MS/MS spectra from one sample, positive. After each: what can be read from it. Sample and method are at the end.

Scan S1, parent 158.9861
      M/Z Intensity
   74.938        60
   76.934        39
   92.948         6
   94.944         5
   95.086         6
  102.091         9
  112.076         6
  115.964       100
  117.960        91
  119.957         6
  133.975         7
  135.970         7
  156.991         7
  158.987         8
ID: Likely inorganic or metal-containing ion. Observed at 3.0 min.

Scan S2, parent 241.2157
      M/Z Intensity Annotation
   55.055        69   C4H7+
   57.071        91   C4H9+
   67.055        65   C5H7+
   69.071        75   C5H9+
   81.070        98   C6H9+
   83.086        55  C6H11+
   93.070        40   C7H9+
   95.086        97  C7H11+
  109.101        56  C8H13+
  184.112        47
  200.200        37
  212.107       100
  223.170        38
  241.216        44 precursor
ID: C15H29O2+; most likely C15H28O2 as [M+H]+. No structure assigned. Observed at 3.0 min.

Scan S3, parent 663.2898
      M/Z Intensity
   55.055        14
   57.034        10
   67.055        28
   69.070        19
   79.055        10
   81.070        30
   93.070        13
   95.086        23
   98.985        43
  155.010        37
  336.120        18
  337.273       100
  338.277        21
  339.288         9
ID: Fragments with one fitting formula: 95.086 C7H11+, 93.070 C7H9+, 81.070 C6H9+, 79.055 C6H7+, 69.070 C5H9+. No formula scored well. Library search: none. Observed at 3.1 min.

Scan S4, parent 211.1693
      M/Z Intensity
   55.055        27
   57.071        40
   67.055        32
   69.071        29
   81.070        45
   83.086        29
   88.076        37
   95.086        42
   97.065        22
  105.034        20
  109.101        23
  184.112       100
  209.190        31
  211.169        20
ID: Fragments with one fitting formula: 109.101 C8H13+, 97.065 C6H9O+, 95.086 C7H11+, 83.086 C6H11+, 81.070 C6H9+. No formula scored well. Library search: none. Observed at 3.1 min.

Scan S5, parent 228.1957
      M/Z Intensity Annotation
   55.055        37   C4H7+
   57.071        30   C4H9+
   67.055        59   C5H7+
   69.071        37   C5H9+
   81.070        63   C6H9+
   83.086        42  C6H11+
   95.086       100  C7H11+
   97.102        26  C7H13+
  109.101        57  C8H13+
  116.952        46
  118.968        48
  124.087        33
  163.965        34
  175.148        36 C13H19+
ID: C13H26NO2+; most likely C13H25NO2 as [M+H]+. No structure assigned. Observed at 3.1 min.
Ranked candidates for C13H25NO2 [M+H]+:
- 1-(heptan-2-ylamino)cyclopentane-1-carboxylic acid, CCCCCC(C)NC1(C(=O)O)CCCC1 (0.41)
- not listed (0.59)

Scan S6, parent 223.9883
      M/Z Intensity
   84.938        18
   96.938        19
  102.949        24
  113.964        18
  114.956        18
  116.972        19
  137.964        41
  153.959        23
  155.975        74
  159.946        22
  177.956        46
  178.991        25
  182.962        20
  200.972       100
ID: Likely inorganic or metal-containing ion. Observed at 3.1 min.

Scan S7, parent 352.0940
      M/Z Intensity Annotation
   57.071        14   C4H9+
   67.055        20   C5H7+
   69.071        13   C5H9+
   72.081        18 C4H10N+
   81.070        20   C6H9+
   89.060        17
   95.086        20  C7H11+
  121.029        16 C7H5O2+
  151.096        13
  268.096       100 C16H14NO3+ (*C(=O)c1cc2cc3c4c(c2oc1=O)CCCN4CCC3)
  274.092        25
  335.294        17
  350.267        13
  352.091        45 precursor
ID: [M+K]+ of C18H19NO4, probably Coumarin 314, CCOC(=O)c1cc2cc3c4c(c2oc1=O)CCCN4CCC3. A better scan would help confirm this. Observed at 3.1 min.
Ranked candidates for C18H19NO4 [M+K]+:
- Coumarin 314, CCOC(=O)c1cc2cc3c4c(c2oc1=O)CCCN4CCC3 (0.84)
- not listed (0.16)

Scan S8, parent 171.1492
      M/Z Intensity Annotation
   55.055        19   C4H7+
   67.055         3
   69.070         4   C5H9+
   72.045        85 C3H6NO+
   81.070         3
   83.086        25  C6H11+
   84.045         3
   89.071        80 C3H9N2O+
   92.050        28  C6H6N+
   93.058        42 C6H7N+•
  109.101         3  C8H13+
  128.951         6
  131.930         3
  171.149       100 precursor
ID: C9H19N2O+; most likely C9H18N2O as [M+H]+. No structure assigned. Observed at 3.1 min.
Ranked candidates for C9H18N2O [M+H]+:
- 3-Cyclohexyl-1,1-dimethylurea, CN(C)C(=O)NC1CCCCC1 (0.35)
- not listed (0.65)

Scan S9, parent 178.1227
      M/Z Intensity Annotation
   58.066        27  C3H8N+
   81.070         7   C6H9+
   84.938         7
   88.022        12
   91.055        44   C7H7+
   95.086         6  C7H11+
   96.938        12
  119.049        58  C8H7O+
  120.053         7
  137.964         7
  140.951         9
  149.023        20
  155.975        22
  178.123       100 precursor
ID: C11H16NO+; most likely C11H15NO as [M+H]+. No structure assigned. Observed at 3.1 min.

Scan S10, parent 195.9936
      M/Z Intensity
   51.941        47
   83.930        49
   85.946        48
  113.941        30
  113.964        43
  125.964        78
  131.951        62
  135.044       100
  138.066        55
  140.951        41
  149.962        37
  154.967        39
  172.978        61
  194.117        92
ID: Likely inorganic or metal-containing ion. Observed at 3.1 min.

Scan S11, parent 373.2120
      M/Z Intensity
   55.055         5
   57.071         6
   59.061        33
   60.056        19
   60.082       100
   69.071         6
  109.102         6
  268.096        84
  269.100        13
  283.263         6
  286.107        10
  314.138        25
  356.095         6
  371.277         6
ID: Losses from the precursor: C3H9N to 314.138. Fragments with one fitting formula: 109.102 C8H13+. No formula scored well. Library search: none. Observed at 3.1 min.

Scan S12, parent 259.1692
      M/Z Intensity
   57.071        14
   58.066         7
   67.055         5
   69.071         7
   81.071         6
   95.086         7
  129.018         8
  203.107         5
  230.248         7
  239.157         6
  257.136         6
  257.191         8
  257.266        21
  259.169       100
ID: C17H23O2+; most likely C17H22O2 as [M+H]+. No structure assigned. Observed at 3.1 min.

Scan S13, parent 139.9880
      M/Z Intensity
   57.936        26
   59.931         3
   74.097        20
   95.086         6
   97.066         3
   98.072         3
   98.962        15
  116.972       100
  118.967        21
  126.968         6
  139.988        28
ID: Likely inorganic or metal-containing ion. Observed at 3.1 min.

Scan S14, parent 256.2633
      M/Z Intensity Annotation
   55.055         9   C4H7+
   57.071        21   C4H9+
   67.055         7   C5H7+
   69.070        11   C5H9+
   71.086         8  C5H11+
   81.070         9   C6H9+
   83.086         9  C6H11+
   88.076        15 C4H10NO+
   95.086        12  C7H11+
   97.102         7  C7H13+
  102.092         7 C5H12NO+
  109.101         7  C8H13+
  195.138        11
  256.263       100 precursor
ID: Tentatively Palmitamide, CCCCCCCCCCCCCCCC(N)=O or a related isomer (C16H33NO, [M+H]+). Observed at 3.1 min.
Ranked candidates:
- Palmitamide, CCCCCCCCCCCCCCCC(N)=O as [M+H]+ (0.59)
- hexadec-11-en-2-one, CCCCC=CCCCCCCCCC(C)=O as [M+NH4]+ (0.04)
- not listed (0.37)

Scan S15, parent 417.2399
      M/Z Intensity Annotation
   55.055        18   C4H7+
   57.071        17   C4H9+
   67.055        49   C5H7+
   69.071        20   C5H9+
   81.071        61   C6H9+
   93.070        18   C7H9+
   95.086        62  C7H11+
   98.985        72  H4O4P+
  103.087        20
  109.101        31  C8H13+
  121.101        18  C9H13+
  155.010       100 C3H8O5P+
  245.226        18 C18H29+
  263.237        42 C18H31O+
ID: Ion formula probably C21H38O6P+. Observed at 3.2 min.
Ranked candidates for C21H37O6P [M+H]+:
- CPA(18:2(9Z,12Z)/0:0), CCCCCC=CCC=CCCCCCCCC(=O)OCC1COP(=O)(O)O1 (0.43)
- not listed (0.57)

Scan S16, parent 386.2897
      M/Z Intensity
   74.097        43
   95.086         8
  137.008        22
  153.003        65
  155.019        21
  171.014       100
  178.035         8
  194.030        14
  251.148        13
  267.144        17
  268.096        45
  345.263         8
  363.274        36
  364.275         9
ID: Ion formula probably C21H40NO5+. This spectrum alone may not be enough to confirm it. Much of the strong signal is not assigned to this ion. Observed at 3.2 min.

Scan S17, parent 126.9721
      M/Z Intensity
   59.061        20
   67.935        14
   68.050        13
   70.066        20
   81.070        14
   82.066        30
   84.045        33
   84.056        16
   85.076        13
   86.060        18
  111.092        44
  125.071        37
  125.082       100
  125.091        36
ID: No formula scored well. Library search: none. Observed at 3.2 min.

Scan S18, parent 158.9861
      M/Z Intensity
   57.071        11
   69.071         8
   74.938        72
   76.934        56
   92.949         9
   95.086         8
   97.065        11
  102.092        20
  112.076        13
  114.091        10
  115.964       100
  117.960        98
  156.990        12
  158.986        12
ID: Likely inorganic or metal-containing ion. A better scan would help confirm this. Observed at 3.2 min.

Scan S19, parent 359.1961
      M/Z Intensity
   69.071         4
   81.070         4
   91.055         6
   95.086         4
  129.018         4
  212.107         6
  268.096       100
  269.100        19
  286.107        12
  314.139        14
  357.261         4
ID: Composition C20H27N2O4+; not identified further. Much of the strong signal is not assigned to this ion. Observed at 3.2 min.

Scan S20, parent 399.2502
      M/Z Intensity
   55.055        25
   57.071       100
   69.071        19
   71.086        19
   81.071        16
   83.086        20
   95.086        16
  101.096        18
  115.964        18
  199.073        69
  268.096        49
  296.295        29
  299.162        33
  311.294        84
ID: Fragments with one fitting formula: 101.096 C6H13O+, 95.086 C7H11+, 83.086 C6H11+, 71.086 C5H11+. No formula scored well. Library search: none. Observed at 3.2 min.

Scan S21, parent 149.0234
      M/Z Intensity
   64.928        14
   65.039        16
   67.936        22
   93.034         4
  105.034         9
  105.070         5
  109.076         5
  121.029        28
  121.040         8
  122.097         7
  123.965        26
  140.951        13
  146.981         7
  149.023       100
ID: Composition C8H5O3+; not identified further. Observed at 3.2 min.

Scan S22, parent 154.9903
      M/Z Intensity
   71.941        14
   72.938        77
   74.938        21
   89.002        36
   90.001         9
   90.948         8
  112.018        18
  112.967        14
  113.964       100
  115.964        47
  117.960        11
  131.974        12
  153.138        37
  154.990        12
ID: No formula scored well. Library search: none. Observed at 3.2 min.

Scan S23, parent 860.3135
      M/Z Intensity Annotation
   60.045        12 C2H6NO+
   84.045        26 C4H6NO+
   96.045        17 C5H6NO+
   98.060        16 C5H8NO+
  121.028         9 C7H5O2+
  126.055        44 C6H8NO2+
  138.055        45 C7H8NO2+
  144.065        39 C6H10NO3+
  168.066         8 C8H10NO3+
  186.076        40 C8H12NO4+
  204.087       100 C8H14NO5+
  274.092        17 C11H16NO7+
  292.103         9 C11H18NO8+
  366.140        10 C14H24NO10+
ID: Tentatively CC(=O)NC1C(OCC2OC(O)C(NC(C)=O)C(OC3OC(COC4(C(=O)O)CC(O)C(NC(C)=O)C(C(O)C(O)CO)O4)C(O)C(O)C3O)C2O)OC(CO)C(O)C1O or a related isomer (C33H55N3O24, [M+H-H2O]+). Likely class: Organooxygen compounds. Observed at 3.2 min.

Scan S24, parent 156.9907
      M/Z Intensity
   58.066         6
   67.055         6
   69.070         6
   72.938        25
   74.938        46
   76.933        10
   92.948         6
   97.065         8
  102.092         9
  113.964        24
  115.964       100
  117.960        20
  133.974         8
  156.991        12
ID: Likely inorganic or metal-containing ion. A better scan would help confirm this. Observed at 3.2 min.

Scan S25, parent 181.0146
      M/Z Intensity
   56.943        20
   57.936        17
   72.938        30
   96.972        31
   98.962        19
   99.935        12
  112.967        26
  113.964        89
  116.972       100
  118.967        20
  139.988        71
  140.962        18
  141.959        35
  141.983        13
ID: Likely inorganic or metal-containing ion. Observed at 3.2 min.

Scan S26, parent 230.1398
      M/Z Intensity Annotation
   67.055         7   C5H7+
   69.071         4   C5H9+
   81.070         6   C6H9+
   83.086         5  C6H11+
   95.086        11  C7H11+
  107.061         9 C6H7N2+
  109.101         7  C8H13+
  124.087        19 C6H10N3+
  148.087        11 C8H10N3+
  149.082         6 C7H9N4+
  175.149         5
  189.113         5 C10H13N4+
  228.232         8
  230.140       100 precursor
ID: Ion formula probably C12H16N5+. Observed at 3.2 min.

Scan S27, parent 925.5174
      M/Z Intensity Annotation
   67.055        25   C5H7+
   69.071        12   C5H9+
   79.055         8   C6H7+
   81.070        28   C6H9+
   83.086         6  C6H11+
   91.055         5   C7H7+
   93.070         8   C7H9+
   95.086        19  C7H11+
   98.984         7  H4O4P+
  107.086         6  C8H11+
  109.101         7  C8H13+
  155.010         8 C3H8O5P+
  337.273       100 C21H37O3+
  338.277        19
ID: Ion formula probably C45H83O15P2+. Observed at 3.2 min.
Ranked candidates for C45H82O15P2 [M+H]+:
- CCCCCC=CCC=CCCCCCCCC(=O)OCC(O)COP(=O)(O)OCC(O)COP(=O)(O)OCC(O)COC(=O)CCCCCCCC=CCC=CCCCCC (0.30)
- not listed (0.70)

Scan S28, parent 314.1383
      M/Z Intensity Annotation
  184.112         6 C13H14N+
  212.107        12 C14H14NO+
  268.096       100 C16H14NO3+
  269.100        16
  286.107         7 C16H16NO4+
  314.139         2 precursor
ID: [M+H]+ of C18H19NO4, probably Coumarin 314, CCOC(=O)c1cc2cc3c4c(c2oc1=O)CCCN4CCC3. Likely class: Coumarins and derivatives. Observed at 3.2 min.
Ranked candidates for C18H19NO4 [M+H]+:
- Coumarin 314, CCOC(=O)c1cc2cc3c4c(c2oc1=O)CCCN4CCC3 (0.90)
- not listed (0.10)

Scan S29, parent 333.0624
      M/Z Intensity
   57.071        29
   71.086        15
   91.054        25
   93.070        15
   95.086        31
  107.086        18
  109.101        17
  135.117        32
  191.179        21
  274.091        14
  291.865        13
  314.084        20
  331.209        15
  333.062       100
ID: Fragments with one fitting formula: 135.117 C10H15+, 109.101 C8H13+, 107.086 C8H11+, 95.086 C7H11+, 93.070 C7H9+, 91.054 C7H7+, 71.086 C5H11+. No formula scored well. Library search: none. Observed at 3.2 min.

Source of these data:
Species: Mus musculus
Instrument: Q Exactive
Sample: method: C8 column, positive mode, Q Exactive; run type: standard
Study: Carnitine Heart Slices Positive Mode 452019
